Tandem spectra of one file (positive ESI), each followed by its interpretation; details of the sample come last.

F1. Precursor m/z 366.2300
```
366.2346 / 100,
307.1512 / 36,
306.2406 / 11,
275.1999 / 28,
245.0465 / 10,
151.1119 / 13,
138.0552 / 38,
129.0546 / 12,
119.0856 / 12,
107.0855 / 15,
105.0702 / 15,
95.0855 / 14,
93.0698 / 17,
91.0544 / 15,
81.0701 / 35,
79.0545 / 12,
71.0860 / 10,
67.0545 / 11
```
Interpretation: Fragments with one fitting formula: 151.1119 C10H15O+, 138.0552 C7H8NO2+, 129.0546 C6H9O3+, 119.0856 C9H11+, 107.0855 C8H11+, 105.0702 C8H9+, 95.0855 C7H11+, 93.0698 C7H9+, 91.0544 C7H7+, 81.0701 C6H9+, 79.0545 C6H7+, 71.0860 C5H11+, 67.0545 C5H7+. Possible markers: 91.0544 (benzyl or tropylium). Eluted at 276 s.

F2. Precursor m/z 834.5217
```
184.0732 / 100,
146.9818 / 16 <C2H5NaO4P+>,
86.0965 / 24 <C5H12N+>
```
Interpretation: Best ion formula, uncertain: C44H78NNaO10P+. Another ion of the same compound would help confirm this. Estimated probability 0.63. Eluted at 495 s.

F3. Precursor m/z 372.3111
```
372.3111 / 24 <C21H42NO4+ (precursor)>,
332.1451 / 9,
317.1432 / 5,
276.2795 / 6,
211.1479 / 6,
159.9019 / 5,
133.9795 / 4,
85.0285 / 100 <C4H5O2+>,
60.0812 / 7 <C3H10N+>
```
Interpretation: Best ion formula, uncertain: C21H42NO4+. Likely class: Fatty Acyls. Estimated probability 0.83. Eluted at 363 s.

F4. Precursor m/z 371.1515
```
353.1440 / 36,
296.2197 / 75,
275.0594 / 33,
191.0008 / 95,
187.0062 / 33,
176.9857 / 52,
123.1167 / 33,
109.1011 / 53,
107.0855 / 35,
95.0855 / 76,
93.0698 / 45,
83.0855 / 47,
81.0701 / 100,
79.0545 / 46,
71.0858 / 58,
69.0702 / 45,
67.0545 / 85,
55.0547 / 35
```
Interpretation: Ranked ion formulas (unconfirmed): C18H27O6S+ 0.64; C21H24ClN2O2+ 0.35. Under C18H27O6S+: peaks explained: 191.0008 C6H7O5S+, 187.0062 C7H7O4S+, 176.9857 C5H5O5S+, 123.1167 C9H15+, 109.1011 C8H13+, 107.0855 C8H11+, 95.0855 C7H11+, 93.0698 C7H9+, 83.0855 C6H11+, 81.0701 C6H9+, 79.0545 C6H7+, 71.0858 C5H11+, 69.0702 C5H9+, 67.0545 C5H7+, 55.0547 C4H7+. Eluted at 338 s.

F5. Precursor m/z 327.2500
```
327.2542 / 50 <C19H35O4+ (precursor)>,
217.1954 / 31 <C16H25+>,
135.1170 / 17 <C10H15+>,
127.1118 / 46 <C8H15O+>,
123.1163 / 24 <C9H15+>,
121.1010 / 27 <C9H13+>,
113.0959 / 29 <C7H13O+>,
109.1013 / 77 <C8H13+>,
107.0854 / 17 <C8H11+>,
97.1012 / 35 <C7H13+>,
95.0855 / 100 <C7H11+>,
85.1013 / 16 <C6H13+>,
83.0857 / 55 <C6H11+>,
81.0701 / 76 <C6H9+>,
69.0702 / 60 <C5H9+>,
67.0546 / 69 <C5H7+>,
57.0704 / 78 <C4H9+>,
55.0547 / 29 <C4H7+>
```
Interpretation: Best ion formula, uncertain: C19H35O4+. Estimated probability 0.80. Eluted at 357 s.

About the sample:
Sample origin: Mus musculus
Mass spectrometer: Q Exactive
Sample: sex: female; material: kidney; extract: methanol-water (1:1); method: C18 reverse phase, positive ESI, Q Exactive
Project: ABX 3D Mouse Plates 17-21
